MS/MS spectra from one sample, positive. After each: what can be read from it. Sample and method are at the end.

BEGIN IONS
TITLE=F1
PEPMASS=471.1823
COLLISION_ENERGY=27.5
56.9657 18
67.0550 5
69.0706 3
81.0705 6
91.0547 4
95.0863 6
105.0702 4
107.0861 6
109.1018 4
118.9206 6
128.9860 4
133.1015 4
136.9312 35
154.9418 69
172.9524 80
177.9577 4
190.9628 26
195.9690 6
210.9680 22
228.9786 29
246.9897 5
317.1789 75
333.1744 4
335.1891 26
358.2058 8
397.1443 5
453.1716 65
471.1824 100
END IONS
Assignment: Reads as iron adduct ion (FeC17H39N2O7S+). (p = 0.50).

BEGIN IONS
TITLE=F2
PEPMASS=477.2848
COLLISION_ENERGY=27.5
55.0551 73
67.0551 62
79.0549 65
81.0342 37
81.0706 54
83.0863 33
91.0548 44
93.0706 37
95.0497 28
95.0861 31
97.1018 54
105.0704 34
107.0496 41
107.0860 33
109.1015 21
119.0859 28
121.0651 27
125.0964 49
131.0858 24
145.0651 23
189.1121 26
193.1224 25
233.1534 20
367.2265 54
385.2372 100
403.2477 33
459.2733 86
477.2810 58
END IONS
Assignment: Low-mass fragments fit 131.0858 C10H11+, 125.0964 C8H13O+, 121.0651 C8H9O+, 119.0859 C9H11+, 109.1015 C8H13+, 107.0860 C8H11+, 107.0496 C7H7O+, 105.0704 C8H9+, 97.1018 C7H13+, 95.0861 C7H11+, 95.0497 C6H7O+, 91.0548 C7H7+.

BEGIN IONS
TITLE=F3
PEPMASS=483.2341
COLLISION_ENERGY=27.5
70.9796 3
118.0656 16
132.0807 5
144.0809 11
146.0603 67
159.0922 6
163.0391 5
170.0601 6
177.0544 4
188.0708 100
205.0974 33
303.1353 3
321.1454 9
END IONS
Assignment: Ranked ion formulas (unconfirmed): C23H35N2O9+ (score 0.71, explains 92%). If C23H35N2O9+: fragments: 321.1454 C16H21N2O5+, 205.0974 C11H13N2O2+, 188.0708 C11H10NO2+, 170.0601 C11H8NO+, 163.0391 C9H7O3+, 159.0922 C10H11N2+, 146.0603 C9H8NO+, 144.0809 C10H10N+, 132.0807 C9H10N+, 118.0656 C8H8N+.

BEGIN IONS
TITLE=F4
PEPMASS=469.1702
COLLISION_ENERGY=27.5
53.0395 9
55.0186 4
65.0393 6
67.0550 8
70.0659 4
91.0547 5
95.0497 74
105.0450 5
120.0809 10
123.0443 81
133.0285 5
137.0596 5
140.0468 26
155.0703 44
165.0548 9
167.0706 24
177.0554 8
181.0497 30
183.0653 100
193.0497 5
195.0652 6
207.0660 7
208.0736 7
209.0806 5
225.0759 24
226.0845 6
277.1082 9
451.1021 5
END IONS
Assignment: Ranked ion formulas (unconfirmed): C22H29O11+ (score 0.88, explains 84%). If right, neutral C22H28O11, [M+H]+. If C22H29O11+: main product ions: 277.1082 C15H17O5+, 225.0759 C11H13O5+, 209.0806 C11H13O4+, 207.0660 C11H11O4+, 195.0652 C10H11O4+, 193.0497 C10H9O4+, 183.0653 C9H11O4+, 181.0497 C9H9O4+, 177.0554 C10H9O3+, 167.0706 C9H11O3+, 165.0548 C9H9O3+, 155.0703 C8H11O3+, 137.0596 C8H9O2+, 133.0285 C8H5O2+, 123.0443 C7H7O2+, 95.0497 C6H7O+, 91.0547 C7H7+, 67.0550 C5H7+, 65.0393 C5H5+, 55.0186 C3H3O+, 53.0395 C4H5+.

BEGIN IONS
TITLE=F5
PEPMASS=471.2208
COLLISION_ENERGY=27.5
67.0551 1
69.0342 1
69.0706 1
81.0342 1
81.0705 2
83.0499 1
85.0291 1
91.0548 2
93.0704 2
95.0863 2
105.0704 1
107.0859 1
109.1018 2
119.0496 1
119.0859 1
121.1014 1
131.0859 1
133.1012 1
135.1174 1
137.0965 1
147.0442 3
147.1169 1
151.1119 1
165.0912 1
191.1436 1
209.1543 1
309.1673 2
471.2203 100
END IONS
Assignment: Neutral losses: C6H10O5 to 309.1673. Low-mass fragments fit 151.1119 C10H15O+, 147.1169 C11H15+, 137.0965 C9H13O+, 135.1174 C10H15+, 133.1012 C10H13+, 131.0859 C10H11+, 121.1014 C9H13+, 119.0859 C9H11+, 109.1018 C8H13+, 107.0859 C8H11+, 105.0704 C8H9+, 93.0704 C7H9+, 91.0548 C7H7+.

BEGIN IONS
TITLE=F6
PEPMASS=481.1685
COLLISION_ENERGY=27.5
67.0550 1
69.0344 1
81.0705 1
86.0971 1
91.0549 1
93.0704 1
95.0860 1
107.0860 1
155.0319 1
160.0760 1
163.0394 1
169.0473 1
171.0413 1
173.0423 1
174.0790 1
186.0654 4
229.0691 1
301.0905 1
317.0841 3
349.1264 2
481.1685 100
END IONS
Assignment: Neutral losses: C5H8O4 to 349.1264. Low-mass fragments fit 107.0860 C8H11+, 95.0860 C7H11+, 93.0704 C7H9+, 86.0971 C5H12N+, 81.0705 C6H9+.

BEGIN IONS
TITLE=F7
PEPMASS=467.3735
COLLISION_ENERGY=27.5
55.0551 15 C4H7+
57.0708 38 C4H9+
59.0501 5 C3H7O+
67.0551 100 C5H7+
69.0707 10 C5H9+
70.0320 5
71.0863 27 C5H11+
79.0549 4
81.0706 34 C6H9+
83.0863 17 C6H11+
85.0655 4
85.1019 16 C6H13+
89.0603 3
91.0549 8 C7H7+
93.0704 5 C7H9+
95.0861 29 C7H11+
97.1016 5 C7H13+
107.0861 3
109.1016 83 C8H13+
111.0809 4
119.0859 7 C9H11+
123.1174 6 C9H15+
137.0964 4 C9H13O+
137.1331 3
155.1061 6 C9H15O2+
173.1176 27 C9H17O3+
239.2370 9 C16H31O+
467.3745 82 C28H51O5+ precursor
END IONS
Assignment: Best ion formula, uncertain: C28H51O5+. (p = 0.81).

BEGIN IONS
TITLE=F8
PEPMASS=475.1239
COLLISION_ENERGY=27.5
65.0394 7 C5H5+
67.0550 3
81.0704 4 C6H9+
91.0548 100 C7H7+
93.0340 4 C6H5O+
95.0863 4
105.0703 5 C8H9+
165.0913 8 C10H13O2+
191.0339 6 C10H7O4+
203.0336 3
233.0440 6 C12H9O5+
239.0697 3
257.0802 3
293.0810 15 C18H13O4+
311.0909 7
335.0917 20 C20H15O5+
353.1018 7 C20H17O6+
439.1030 5 C23H19O9+ (loss of 2 H2O)
END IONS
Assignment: Best ion formula, uncertain: C23H23O11+. (p = 0.83).

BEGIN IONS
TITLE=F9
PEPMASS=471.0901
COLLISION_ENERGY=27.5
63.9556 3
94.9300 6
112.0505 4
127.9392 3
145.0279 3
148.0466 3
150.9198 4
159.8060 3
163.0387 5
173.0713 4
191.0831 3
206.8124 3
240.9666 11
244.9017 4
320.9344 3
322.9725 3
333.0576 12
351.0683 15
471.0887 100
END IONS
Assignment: Best ion formula, uncertain: C21H20NaO11+.

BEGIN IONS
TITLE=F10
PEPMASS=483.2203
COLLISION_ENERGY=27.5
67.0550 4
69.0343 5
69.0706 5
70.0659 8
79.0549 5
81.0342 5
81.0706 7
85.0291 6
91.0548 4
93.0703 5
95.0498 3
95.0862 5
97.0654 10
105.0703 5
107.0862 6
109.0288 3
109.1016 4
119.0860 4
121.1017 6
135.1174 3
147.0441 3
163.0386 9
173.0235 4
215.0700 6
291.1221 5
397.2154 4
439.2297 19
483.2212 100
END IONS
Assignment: Low-mass fragments fit 135.1174 C10H15+, 121.1017 C9H13+, 119.0860 C9H11+, 109.1016 C8H13+, 109.0288 C6H5O2+, 105.0703 C8H9+, 97.0654 C6H9O+, 95.0862 C7H11+, 95.0498 C6H7O+, 93.0703 C7H9+, 91.0548 C7H7+, 85.0291 C4H5O2+.

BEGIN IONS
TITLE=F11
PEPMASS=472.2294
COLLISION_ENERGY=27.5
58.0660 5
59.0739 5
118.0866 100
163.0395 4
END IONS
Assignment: Ranked ion formulas (unconfirmed): C21H34N3O9+ (score 0.08, explains 55%). Low-mass fragments fit 118.0866 C5H12NO2+.

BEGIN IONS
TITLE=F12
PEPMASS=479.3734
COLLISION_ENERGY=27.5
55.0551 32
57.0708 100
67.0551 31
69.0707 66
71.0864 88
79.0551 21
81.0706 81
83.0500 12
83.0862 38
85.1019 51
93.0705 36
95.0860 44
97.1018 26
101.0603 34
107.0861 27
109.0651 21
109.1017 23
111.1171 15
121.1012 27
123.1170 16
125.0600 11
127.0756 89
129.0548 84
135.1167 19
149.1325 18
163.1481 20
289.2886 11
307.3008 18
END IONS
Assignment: Low-mass fragments fit 163.1481 C12H19+, 149.1325 C11H17+, 135.1167 C10H15+, 129.0548 C6H9O3+, 127.0756 C7H11O2+, 125.0600 C7H9O2+, 123.1170 C9H15+, 121.1012 C9H13+, 111.1171 C8H15+, 109.1017 C8H13+, 109.0651 C7H9O+, 107.0861 C8H11+, 101.0603 C5H9O2+, 97.1018 C7H13+, 95.0860 C7H11+, 93.0705 C7H9+, 83.0862 C6H11+.

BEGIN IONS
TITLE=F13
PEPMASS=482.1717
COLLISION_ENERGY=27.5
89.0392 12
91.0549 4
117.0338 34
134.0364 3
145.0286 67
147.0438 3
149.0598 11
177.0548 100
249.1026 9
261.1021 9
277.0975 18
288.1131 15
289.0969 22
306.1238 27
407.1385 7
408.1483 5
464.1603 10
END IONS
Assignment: Ranked ion formulas (unconfirmed): C28H24N3O5+ (score 0.73, explains 91%). If C28H24N3O5+: assigned ions: 464.1603 C28H22N3O4+, 306.1238 C18H16N3O2+, 289.0969 C18H13N2O2+, 288.1131 C18H14N3O+, 277.0975 C17H13N2O2+, 261.1021 C17H13N2O+, 249.1026 C16H13N2O+, 177.0548 C10H9O3+, 149.0598 C9H9O2+, 145.0286 C9H5O2+, 117.0338 C8H5O+, 91.0549 C7H7+, 89.0392 C7H5+.

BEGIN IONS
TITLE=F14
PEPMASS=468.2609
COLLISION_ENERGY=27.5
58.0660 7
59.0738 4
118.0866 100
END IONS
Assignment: Low-mass fragments fit 118.0866 C5H12NO2+.

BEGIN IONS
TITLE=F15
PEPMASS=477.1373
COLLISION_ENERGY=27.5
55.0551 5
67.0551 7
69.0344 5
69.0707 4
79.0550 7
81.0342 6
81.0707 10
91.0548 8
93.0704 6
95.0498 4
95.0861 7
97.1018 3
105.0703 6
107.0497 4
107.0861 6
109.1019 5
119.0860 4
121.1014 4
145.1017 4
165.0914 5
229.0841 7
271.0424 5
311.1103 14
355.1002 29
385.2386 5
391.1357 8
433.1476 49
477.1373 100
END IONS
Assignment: Neutral losses: CO2 to 433.1476. Low-mass fragments fit 165.0914 C10H13O2+, 145.1017 C11H13+, 121.1014 C9H13+, 119.0860 C9H11+, 107.0861 C8H11+, 107.0497 C7H7O+, 105.0703 C8H9+, 97.1018 C7H13+, 95.0861 C7H11+, 95.0498 C6H7O+, 93.0704 C7H9+, 91.0548 C7H7+.

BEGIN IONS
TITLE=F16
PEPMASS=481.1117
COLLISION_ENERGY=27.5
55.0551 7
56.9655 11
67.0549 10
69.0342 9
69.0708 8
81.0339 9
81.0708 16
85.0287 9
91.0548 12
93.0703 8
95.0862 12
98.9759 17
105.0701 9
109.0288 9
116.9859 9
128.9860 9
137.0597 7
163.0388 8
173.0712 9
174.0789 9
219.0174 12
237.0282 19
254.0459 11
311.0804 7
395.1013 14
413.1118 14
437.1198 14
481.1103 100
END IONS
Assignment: Low-mass fragments fit 109.0288 C6H5O2+, 105.0701 C8H9+, 93.0703 C7H9+, 91.0548 C7H7+, 85.0287 C4H5O2+, 81.0339 C5H5O+.

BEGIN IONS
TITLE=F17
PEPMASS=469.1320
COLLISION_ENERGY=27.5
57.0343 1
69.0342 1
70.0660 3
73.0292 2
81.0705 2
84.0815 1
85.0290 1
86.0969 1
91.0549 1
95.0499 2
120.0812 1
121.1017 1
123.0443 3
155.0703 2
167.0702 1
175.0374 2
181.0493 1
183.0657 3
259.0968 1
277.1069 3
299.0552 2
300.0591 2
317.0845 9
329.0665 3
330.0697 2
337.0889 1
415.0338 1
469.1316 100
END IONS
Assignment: Low-mass fragments fit 155.0703 C8H11O3+, 123.0443 C7H7O2+, 121.1017 C9H13+, 120.0812 C8H10N+, 91.0549 C7H7+, 86.0969 C5H12N+, 85.0290 C4H5O2+.

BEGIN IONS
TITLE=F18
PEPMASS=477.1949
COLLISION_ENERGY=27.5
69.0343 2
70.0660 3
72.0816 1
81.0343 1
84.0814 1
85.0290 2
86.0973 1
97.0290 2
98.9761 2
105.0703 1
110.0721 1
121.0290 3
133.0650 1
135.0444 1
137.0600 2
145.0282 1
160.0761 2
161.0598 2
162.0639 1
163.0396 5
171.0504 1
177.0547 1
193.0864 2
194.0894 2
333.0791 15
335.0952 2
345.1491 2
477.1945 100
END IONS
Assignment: Low-mass fragments fit 137.0600 C8H9O2+, 105.0703 C8H9+, 97.0290 C5H5O2+, 85.0290 C4H5O2+, 84.0814 C5H10N+.

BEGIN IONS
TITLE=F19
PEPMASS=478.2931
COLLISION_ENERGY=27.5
55.0552 5 C4H7+
67.0551 8 C5H7+
69.0706 7 C5H9+
81.0706 8 C6H9+
95.0861 5 C7H11+
98.0606 8 C5H8NO+
306.2792 100 C20H36NO+
END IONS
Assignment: [M+H]+ of C23H44NO7P; probably GP-NAE 18:2, CCCCCC=CCC=CCCCCCCCC(=O)NCCOP(=O)(O)OCC(O)CO or a near isomer. Class: Glycerophospholipids. (p = 0.73).
Candidates for C23H44NO7P [M+H]+, with the chance of each: GP-NAE 18:2, CCCCCC=CCC=CCCCCCCCC(=O)NCCOP(=O)(O)OCC(O)CO (0.73) | other (0.27)

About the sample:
Source given for the study: Phyllostachys edulis
Acquired on: Q Exactive
Study: Reference metabolome of Phyllostachys edulis, several tissues, redundant spectra removed
